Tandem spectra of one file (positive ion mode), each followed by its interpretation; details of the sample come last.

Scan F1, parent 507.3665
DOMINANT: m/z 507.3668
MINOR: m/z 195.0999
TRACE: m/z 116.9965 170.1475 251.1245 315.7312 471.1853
Ion formula probably C28H52NaO6+. tR 8.9 min.

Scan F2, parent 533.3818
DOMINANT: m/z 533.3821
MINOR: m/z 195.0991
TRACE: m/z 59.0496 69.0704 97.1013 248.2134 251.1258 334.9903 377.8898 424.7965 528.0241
Fragments with one fitting formula: 97.1013 C7H13+, 69.0704 C5H9+, 59.0496 C3H7O+. Tentative formulas, best first: C30H54NaO6+, score 0.10. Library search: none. tR 9.0 min.

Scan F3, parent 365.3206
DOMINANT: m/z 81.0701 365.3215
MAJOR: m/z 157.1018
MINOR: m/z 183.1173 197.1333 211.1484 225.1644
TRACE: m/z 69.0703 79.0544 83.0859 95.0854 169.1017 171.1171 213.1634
C27H41+; most likely C27H44O2 as [M+H-2H2O]+. No structure assigned. Class: Steroids and steroid derivatives. tR 9.6 min.
Annotated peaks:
  69.0703 = C5H9+
  79.0544 = C6H7+
  81.0701 = C6H9+
  83.0859 = C6H11+
  95.0854 = C7H11+
  157.1018 = C12H13+
  169.1017 = C13H13+
  171.1171 = C13H15+
  183.1173 = C14H15+
  197.1333 = C15H17+
  211.1484 = C16H19+
  213.1634 = C16H21+
  225.1644 = C17H21+
  365.3215 = precursor

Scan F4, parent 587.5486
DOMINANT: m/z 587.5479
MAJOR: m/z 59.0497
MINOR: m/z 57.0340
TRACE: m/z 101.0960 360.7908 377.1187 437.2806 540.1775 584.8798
[M+Na]+ of C36H72N2O2; a weak lead is N-[2-(hexadecanoylamino)ethyl]octadecanamide, CCCCCCCCCCCCCCCCCC(=O)NCCNC(=O)CCCCCCCCCCCCCCC or something close to it. This ion alone may not settle the call. tR 10.0 min.
Annotated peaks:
  57.0340 = C3H5O+
  59.0497 = C3H7O+
  101.0960 = C6H13O+
  587.5479 = precursor

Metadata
Organism or sample type: Mus musculus
Instrument: Q Exactive
Material: stomach
Method: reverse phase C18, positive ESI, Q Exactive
Extract: methanol-water (1:1)
Dataset: ABX 3D Mouse Plates 1-16
